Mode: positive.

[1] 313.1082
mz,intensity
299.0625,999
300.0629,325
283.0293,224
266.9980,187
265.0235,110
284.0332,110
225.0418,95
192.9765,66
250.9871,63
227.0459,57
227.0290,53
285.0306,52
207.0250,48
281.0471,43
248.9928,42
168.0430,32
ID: Reads as siloxane background ion. Eluted at 427 s.

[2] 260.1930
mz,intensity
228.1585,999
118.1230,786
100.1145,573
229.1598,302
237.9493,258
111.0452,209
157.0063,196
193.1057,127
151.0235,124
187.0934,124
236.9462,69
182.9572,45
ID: Small ions: 118.1230 C6H16NO+. No confident formula. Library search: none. Eluted at 222 s.

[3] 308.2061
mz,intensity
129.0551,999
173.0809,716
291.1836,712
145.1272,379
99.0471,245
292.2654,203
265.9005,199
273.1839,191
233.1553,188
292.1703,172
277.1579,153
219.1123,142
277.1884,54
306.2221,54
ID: Ion formula probably C14H30NO6+. This ion alone may not settle the call. Eluted at 282 s.

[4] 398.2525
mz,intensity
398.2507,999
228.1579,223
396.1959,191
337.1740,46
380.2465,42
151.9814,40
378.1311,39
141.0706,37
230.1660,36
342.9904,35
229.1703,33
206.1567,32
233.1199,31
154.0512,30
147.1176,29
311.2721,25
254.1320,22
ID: Small ions: 147.1176 C11H15+, 141.0706 C11H9+. No confident formula. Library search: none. Eluted at 278 s.

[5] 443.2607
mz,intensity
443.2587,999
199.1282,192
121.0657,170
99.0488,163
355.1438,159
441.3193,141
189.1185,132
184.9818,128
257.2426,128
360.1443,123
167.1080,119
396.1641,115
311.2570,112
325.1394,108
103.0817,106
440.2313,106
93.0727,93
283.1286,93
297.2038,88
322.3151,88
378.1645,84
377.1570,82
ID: Mass differences fit C6H10O4 to 297.2038. Small ions: 121.0657 C8H9O+. No confident formula. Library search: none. Eluted at 348 s.

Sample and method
Source: Homo sapiens
Acquired on: maXis
Preparation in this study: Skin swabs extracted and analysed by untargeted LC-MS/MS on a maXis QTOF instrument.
Clinical group: psoriasis
Material: skin swab
Project: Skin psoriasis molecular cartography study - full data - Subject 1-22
